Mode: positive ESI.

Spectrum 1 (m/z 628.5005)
57.070 Th / 2
71.086 Th / 2
87.044 Th / 5 C4H7O2+
89.060 Th / 100 C4H9O2+
90.063 Th / 4
131.070 Th / 4
133.086 Th / 70 C6H13O3+
134.089 Th / 4
172.934 Th / 2
177.112 Th / 13 C8H17O4+
239.148 Th / 2
313.275 Th / 3
415.255 Th / 6 C18H39O10+
508.172 Th / 2
Interpretation: [M+NH4]+ of C32H66O10; a weak lead is CCCCCCCCCCCCCCOCCOCCOCCOCCOCCOCCOCCOCCOCCO or something close to it. Observed at 377 s.
Candidates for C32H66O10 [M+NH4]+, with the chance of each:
CCCCCCCCCCCCCCOCCOCCOCCOCCOCCOCCOCCOCCOCCO: 65%
something else: 35%

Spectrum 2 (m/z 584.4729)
87.044 Th / 3
89.060 Th / 100 C4H9O2+
90.063 Th / 3
91.891 Th / 4
131.070 Th / 3
133.086 Th / 64 C6H13O3+
134.089 Th / 3
177.112 Th / 14 C8H17O4+
321.181 Th / 15
322.185 Th / 4
327.201 Th / 2
371.228 Th / 19 C16H35O9+
372.231 Th / 3
395.255 Th / 16
396.258 Th / 3
Interpretation: [M+NH4]+ of C30H62O9; a weak lead is CCCCCCCCCCCCCCOCCOCCOCCOCCOCCOCCOCCOCCO or something close to it. Observed at 379 s.
Candidates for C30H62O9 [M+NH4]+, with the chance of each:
CCCCCCCCCCCCCCOCCOCCOCCOCCOCCOCCOCCOCCO: 58%
something else: 42%

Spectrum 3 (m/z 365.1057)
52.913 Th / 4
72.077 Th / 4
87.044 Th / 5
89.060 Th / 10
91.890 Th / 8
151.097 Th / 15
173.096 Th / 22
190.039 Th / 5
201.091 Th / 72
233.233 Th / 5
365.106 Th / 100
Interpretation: Formula candidates: C18H21O6S+ (score 0.85, explains 66%). Top candidate: [M+H]+ of C18H20O6S. Under C18H21O6S+: assigned ions: 201.091 C13H13O2+, 173.096 C12H13O+, 151.097 C6H15O4+, 89.060 C4H9O2+, 87.044 C4H7O2+. Observed at 380 s.

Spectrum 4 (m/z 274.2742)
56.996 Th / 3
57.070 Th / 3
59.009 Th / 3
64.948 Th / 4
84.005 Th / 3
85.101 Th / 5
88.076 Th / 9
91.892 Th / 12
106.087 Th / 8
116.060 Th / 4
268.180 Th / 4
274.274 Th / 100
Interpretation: Best ion formula, uncertain: C16H36NO2+. Observed at 380 s.

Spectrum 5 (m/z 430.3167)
57.070 Th / 9 C4H9+
81.070 Th / 8 C6H9+
91.892 Th / 11
109.065 Th / 28 C7H9O+
119.086 Th / 8 C9H11+
149.096 Th / 6 C10H13O+
163.112 Th / 10 C11H15O+
164.083 Th / 14 C10H12O2+•
165.091 Th / 100 C10H13O2+
166.095 Th / 12
177.091 Th / 8 C11H13O2+
181.050 Th / 55 C9H9O4+
191.107 Th / 6 C12H15O2+
199.060 Th / 17 C9H11O5+
205.123 Th / 9 C13H17O2+
255.123 Th / 21
311.186 Th / 29
312.189 Th / 7
Interpretation: Best ion formula, uncertain: C23H44NO6+. The call may need more than this one scan. Observed at 381 s.

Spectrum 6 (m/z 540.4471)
57.070 Th / 2
71.086 Th / 2
87.044 Th / 3
89.060 Th / 100
90.063 Th / 5
133.086 Th / 56
134.089 Th / 4
177.112 Th / 10
221.138 Th / 2
321.181 Th / 7
322.185 Th / 3
327.201 Th / 20 C14H31O8+
328.204 Th / 3
395.254 Th / 4
Interpretation: [M+NH4]+ of C28H58O8; a weak lead is CCCCCCCCCCCCCCOCCOCCOCCOCCOCCOCCOCCO or something close to it. Observed at 381 s.
Candidates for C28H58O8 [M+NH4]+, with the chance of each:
CCCCCCCCCCCCCCOCCOCCOCCOCCOCCOCCOCCO: 59%
something else: 41%

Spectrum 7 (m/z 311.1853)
57.070 Th / 7 C4H9+
71.086 Th / 10 C5H11+
79.054 Th / 16 C6H7+
81.070 Th / 18 C6H9+
83.086 Th / 5 C6H11+
99.080 Th / 6 C6H11O+
109.065 Th / 100 C7H9O+
109.101 Th / 5 C8H13+
110.068 Th / 8
125.060 Th / 7 C7H9O2+
135.044 Th / 6 C8H7O2+
137.060 Th / 9 C8H9O2+
153.055 Th / 23 C8H9O3+
155.070 Th / 7 C8H11O3+
171.065 Th / 6 C8H11O4+
181.050 Th / 83 C9H9O4+
182.053 Th / 9
199.060 Th / 5 C9H11O5+
Interpretation: C17H27O5+; most likely C17H26O5 as [M+H]+. No structure assigned. Observed at 382 s.
Candidates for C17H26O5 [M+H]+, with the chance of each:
CC(C)COC(=O)C1=C(C(=O)OCC(C)C)C2(C)CCC1O2: 11%
dibutyl 3-oxatricyclo[3.2.1.02,4]octane-6,7-dicarboxylate, CCCCOC(=O)C1C2CC(C3OC23)C1C(=O)OCCCC: 5%
something else: 84%

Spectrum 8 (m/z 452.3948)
57.070 Th / 2
89.060 Th / 100
90.063 Th / 4
133.086 Th / 59
134.089 Th / 3
151.097 Th / 5 C6H15O4+
177.112 Th / 6
195.123 Th / 4
239.149 Th / 50 C10H23O6+
240.153 Th / 6
Interpretation: Likely CCCCCCCCCCCCCCOCCOCCOCCOCCOCCO or a close isomer (C24H50O6, [M+NH4]+). Class: Organooxygen compounds. Observed at 382 s.
Candidates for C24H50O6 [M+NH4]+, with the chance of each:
CCCCCCCCCCCCCCOCCOCCOCCOCCOCCO: 75%
something else: 25%

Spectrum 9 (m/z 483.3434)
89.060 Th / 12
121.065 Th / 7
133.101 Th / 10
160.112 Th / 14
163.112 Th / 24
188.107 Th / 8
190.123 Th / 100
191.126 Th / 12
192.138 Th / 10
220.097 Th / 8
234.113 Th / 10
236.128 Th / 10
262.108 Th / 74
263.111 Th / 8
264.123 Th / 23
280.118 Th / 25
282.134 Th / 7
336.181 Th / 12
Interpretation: Fragments with one fitting formula: 163.112 C11H15O+, 160.112 C11H14N+, 133.101 C10H13+, 121.065 C8H9O+, 89.060 C4H9O2+. Formula candidates: C26H47N2O6+ (score 0.34, explains 78%). Observed at 385 s.

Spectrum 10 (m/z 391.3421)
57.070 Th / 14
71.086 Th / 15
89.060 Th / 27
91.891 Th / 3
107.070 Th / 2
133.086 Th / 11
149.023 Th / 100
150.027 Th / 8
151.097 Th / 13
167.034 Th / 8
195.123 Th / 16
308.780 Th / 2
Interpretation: The ion is C22H47O5+. Observed at 385 s.

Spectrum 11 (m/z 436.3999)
57.070 Th / 6 C4H9+
74.097 Th / 6
89.060 Th / 100
128.843 Th / 5
133.086 Th / 69
146.979 Th / 5
149.023 Th / 5
155.101 Th / 5
171.058 Th / 5
177.112 Th / 7
195.123 Th / 68 C8H19O5+
234.289 Th / 4
239.149 Th / 55
293.280 Th / 4
312.241 Th / 4
326.237 Th / 4
354.118 Th / 4
390.435 Th / 5
Interpretation: [M+NH4]+ of C24H50O5; a weak lead is 2-[2-[2-(2-hexadecoxyethoxy)ethoxy]ethoxy]ethanol, CCCCCCCCCCCCCCCCOCCOCCOCCOCCO or something close to it. Observed at 385 s.
Candidates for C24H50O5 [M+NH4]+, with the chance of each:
2-[2-[2-(2-hexadecoxyethoxy)ethoxy]ethoxy]ethanol, CCCCCCCCCCCCCCCCOCCOCCOCCOCCO: 69%
something else: 31%

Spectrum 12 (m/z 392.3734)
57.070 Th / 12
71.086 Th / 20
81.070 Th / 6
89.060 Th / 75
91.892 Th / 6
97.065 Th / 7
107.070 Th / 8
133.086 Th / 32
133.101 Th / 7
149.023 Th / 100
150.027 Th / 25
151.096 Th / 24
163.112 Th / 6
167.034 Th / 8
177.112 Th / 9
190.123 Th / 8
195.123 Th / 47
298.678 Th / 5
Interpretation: Best ion formula, uncertain: C22H50NO4+. Observed at 386 s.

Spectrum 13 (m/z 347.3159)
55.055 Th / 9 C4H7+
57.070 Th / 33 C4H9+
67.055 Th / 7 C5H7+
69.070 Th / 10 C5H9+
71.086 Th / 26 C5H11+
81.070 Th / 21 C6H9+
83.086 Th / 25 C6H11+
85.101 Th / 27 C6H13+
89.060 Th / 100
95.086 Th / 40 C7H11+
109.101 Th / 17 C8H13+
123.117 Th / 10 C9H15+
133.086 Th / 13
137.133 Th / 9 C10H17+
151.097 Th / 51 C6H15O4+
239.237 Th / 26
313.274 Th / 81 C19H37O3+ (CH6O lost)
314.276 Th / 7
Interpretation: [M+H]+ of C20H42O4; a weak lead is 2-[2-(2-tetradecoxyethoxy)ethoxy]ethanol, CCCCCCCCCCCCCCOCCOCCOCCO or something close to it. Class: Organooxygen compounds. Observed at 386 s.
Candidates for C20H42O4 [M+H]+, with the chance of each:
2-[2-(2-tetradecoxyethoxy)ethoxy]ethanol, CCCCCCCCCCCCCCOCCOCCOCCO: 63%
something else: 37%

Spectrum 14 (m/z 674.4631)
71.049 Th / 4
83.049 Th / 13 C5H7O+
101.060 Th / 6 C5H9O2+
107.049 Th / 15 C7H7O+ hydroxybenzyl
149.060 Th / 13 C9H9O2+
161.081 Th / 5 C7H13O4+
163.112 Th / 27 C11H15O+
184.073 Th / 20 C9H12O4+•
219.175 Th / 15 C15H23O+ (piece *Cc1cc(C(C)(C)C)c(O)c(C(C)(C)C)c1)
267.123 Th / 100 C14H19O5+
268.126 Th / 14
323.186 Th / 78 C18H27O5+
324.189 Th / 14
415.175 Th / 16
416.179 Th / 4
433.186 Th / 8 C23H29O8+
471.238 Th / 9
527.301 Th / 6
Interpretation: Likely CC(C)(C)c1cc(CCC(=O)OCC(CO)(CO)COC(=O)CCc2cc(C(C)(C)C)c(O)c(C(C)(C)C)c2)cc(C(C)(C)C)c1O (C39H60O8, [M+NH4]+). Observed at 388 s.
Candidates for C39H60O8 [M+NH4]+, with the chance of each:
CC(C)(C)c1cc(CCC(=O)OCC(CO)(CO)COC(=O)CCc2cc(C(C)(C)C)c(O)c(C(C)(C)C)c2)cc(C(C)(C)C)c1O: 75%
something else: 25%

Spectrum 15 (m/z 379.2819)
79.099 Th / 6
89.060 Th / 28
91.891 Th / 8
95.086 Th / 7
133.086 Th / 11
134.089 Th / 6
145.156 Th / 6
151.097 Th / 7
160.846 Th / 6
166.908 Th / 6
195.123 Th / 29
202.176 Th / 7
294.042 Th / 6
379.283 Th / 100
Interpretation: The ion is C21H40NaO4+. This scan alone may not settle the call. Observed at 389 s.

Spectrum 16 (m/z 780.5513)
55.055 Th / 2
57.070 Th / 6 C4H9+
67.055 Th / 8 C5H7+
69.070 Th / 2
71.073 Th / 4
71.086 Th / 6 C5H11+
81.070 Th / 7 C6H9+
83.086 Th / 4
85.101 Th / 2
86.097 Th / 53 C5H12N+
91.891 Th / 2
93.070 Th / 2
95.086 Th / 10 C7H11+
109.101 Th / 4
123.117 Th / 3
146.982 Th / 100
184.074 Th / 42 C5H15NO4P+
597.485 Th / 4
Interpretation: Best ion formula, uncertain: C44H79NO8P+. Observed at 390 s.

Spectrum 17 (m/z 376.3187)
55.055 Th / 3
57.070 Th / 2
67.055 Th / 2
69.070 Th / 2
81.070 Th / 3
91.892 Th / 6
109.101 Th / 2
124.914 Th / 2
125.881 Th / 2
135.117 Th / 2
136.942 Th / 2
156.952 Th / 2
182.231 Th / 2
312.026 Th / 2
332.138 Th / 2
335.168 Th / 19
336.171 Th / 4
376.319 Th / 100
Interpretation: The ion is C22H43NNaO2+. This ion alone may not settle the call. Observed at 390 s.

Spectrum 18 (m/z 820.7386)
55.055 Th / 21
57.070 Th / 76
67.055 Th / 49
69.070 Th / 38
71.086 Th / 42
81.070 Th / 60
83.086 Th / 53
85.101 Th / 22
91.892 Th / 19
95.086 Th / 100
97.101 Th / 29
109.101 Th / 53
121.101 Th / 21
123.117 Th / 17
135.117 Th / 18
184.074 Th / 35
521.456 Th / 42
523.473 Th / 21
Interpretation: Fragments with one fitting formula: 135.117 C10H15+, 123.117 C9H15+, 121.101 C9H13+, 109.101 C8H13+, 97.101 C7H13+, 95.086 C7H11+, 85.101 C6H13+, 83.086 C6H11+, 81.070 C6H9+, 71.086 C5H11+, 69.070 C5H9+, 67.055 C5H7+. Observed at 392 s.

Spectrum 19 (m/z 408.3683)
57.070 Th / 7 C4H9+
71.086 Th / 8 C5H11+
85.101 Th / 4 C6H13+
89.060 Th / 86
90.063 Th / 3
94.948 Th / 3
107.070 Th / 7 C4H11O3+
133.086 Th / 50
134.090 Th / 3
151.097 Th / 12 C6H15O4+
169.822 Th / 3
177.112 Th / 10
195.123 Th / 100 C8H19O5+
196.126 Th / 9
226.817 Th / 3
259.204 Th / 3
267.312 Th / 3
391.342 Th / 5 C22H47O5+ (NH3 lost)
Interpretation: [M+NH4]+ of C22H46O5; a weak lead is 2-[2-[2-(2-tetradecoxyethoxy)ethoxy]ethoxy]ethanol, CCCCCCCCCCCCCCOCCOCCOCCOCCO or something close to it. Observed at 394 s.
Candidates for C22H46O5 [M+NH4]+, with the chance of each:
2-[2-[2-(2-tetradecoxyethoxy)ethoxy]ethoxy]ethanol, CCCCCCCCCCCCCCOCCOCCOCCOCCO: 63%
something else: 37%

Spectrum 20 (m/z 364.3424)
57.070 Th / 11 C4H9+
58.066 Th / 2
71.086 Th / 7 C5H11+
73.029 Th / 2
84.969 Th / 2
85.101 Th / 6 C6H13+
89.060 Th / 83
90.063 Th / 3
107.071 Th / 3
109.101 Th / 4
133.086 Th / 16
151.097 Th / 100 C6H15O4+
152.100 Th / 6
233.207 Th / 2
233.986 Th / 2
237.906 Th / 2
325.256 Th / 2
347.316 Th / 3
Interpretation: [M+NH4]+ of C20H42O4; a weak lead is 2-[2-(2-tetradecoxyethoxy)ethoxy]ethanol, CCCCCCCCCCCCCCOCCOCCOCCO or something close to it. Observed at 395 s.
Candidates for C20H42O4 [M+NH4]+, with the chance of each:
2-[2-(2-tetradecoxyethoxy)ethoxy]ethanol, CCCCCCCCCCCCCCOCCOCCOCCO: 59%
something else: 41%

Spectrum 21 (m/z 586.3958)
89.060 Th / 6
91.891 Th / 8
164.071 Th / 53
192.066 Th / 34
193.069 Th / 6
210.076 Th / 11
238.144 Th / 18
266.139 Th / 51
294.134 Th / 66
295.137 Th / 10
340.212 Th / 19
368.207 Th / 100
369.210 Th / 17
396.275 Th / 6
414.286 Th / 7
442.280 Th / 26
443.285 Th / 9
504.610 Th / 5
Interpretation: Formula candidates: C31H56NO9+ (score 0.66, explains 74%). Under C31H56NO9+: peaks explained: 442.280 C23H40NO7+, 414.286 C22H40NO6+, 396.275 C22H38NO5+, 368.207 C19H30NO6+, 340.212 C18H30NO5+, 294.134 C15H20NO5+, 266.139 C14H20NO4+, 238.144 C13H20NO3+, 210.076 C10H12NO4+, 192.066 C10H10NO3+, 164.071 C9H10NO2+. Observed at 396 s.

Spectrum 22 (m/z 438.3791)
57.070 Th / 4
74.097 Th / 5
85.042 Th / 3
89.060 Th / 100
102.090 Th / 4
116.941 Th / 3
133.086 Th / 59
151.111 Th / 4 C10H15O+
151.156 Th / 4
157.107 Th / 4
177.112 Th / 7
180.092 Th / 4
239.149 Th / 41 C10H23O6+
240.152 Th / 6
279.287 Th / 4
312.387 Th / 5
Interpretation: C23H52NO6+; most likely C23H48O6 as [M+NH4]+. No structure assigned. Class: Organooxygen compounds. Observed at 397 s.
Candidates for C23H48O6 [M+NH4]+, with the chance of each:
2-[2-[2-[2-(2-tridecoxyethoxy)ethoxy]ethoxy]ethoxy]ethanol, CCCCCCCCCCCCCOCCOCCOCCOCCOCCO: 13%
CCCCCCCCCCCC(C)OCCOCCOCCOCCOCCO (in silico): 8%
CCCCCCCC(CCCCC)OCCOCCOCCOCCOCCO: 3%
something else: 76%

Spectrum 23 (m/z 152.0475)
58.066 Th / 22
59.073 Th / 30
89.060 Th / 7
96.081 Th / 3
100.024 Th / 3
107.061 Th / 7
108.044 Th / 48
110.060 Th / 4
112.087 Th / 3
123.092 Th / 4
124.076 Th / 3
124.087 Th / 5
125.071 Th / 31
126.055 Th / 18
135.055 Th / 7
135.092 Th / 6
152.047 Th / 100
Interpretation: The ion is C6H11KNO+. This ion alone may not settle the call. Observed at 397 s.

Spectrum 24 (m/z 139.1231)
70.065 Th / 4 C4H8N+ (C4H7N lost)
73.029 Th / 1
74.097 Th / 15 C4H12N+ (C4H3N lost)
91.891 Th / 2
94.065 Th / 2 C6H8N+ (C2H7N lost)
97.076 Th / 5 C5H9N2+ (C3H6 lost)
98.071 Th / 2
98.097 Th / 7 C6H12N+ (C2H3N lost)
98.961 Th / 1
111.055 Th / 1
111.092 Th / 5 C6H11N2+ (C2H4 lost)
116.972 Th / 6
121.040 Th / 2
121.076 Th / 2
122.060 Th / 4
123.055 Th / 1
124.100 Th / 1
139.123 Th / 100 C8H15N2+ precursor
Interpretation: Best ion formula, uncertain: C8H15N2+. Observed at 397 s.

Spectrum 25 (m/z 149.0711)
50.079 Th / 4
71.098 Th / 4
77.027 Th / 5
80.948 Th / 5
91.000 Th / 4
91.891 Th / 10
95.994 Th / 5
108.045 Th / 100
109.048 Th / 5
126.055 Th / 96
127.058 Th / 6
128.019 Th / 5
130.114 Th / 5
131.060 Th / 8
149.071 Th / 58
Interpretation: The ion is C8H9N2O+. Observed at 398 s.

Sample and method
Organism or sample type: Homo sapiens
Mass spectrometer: Q Exactive
Run details: material: human milk
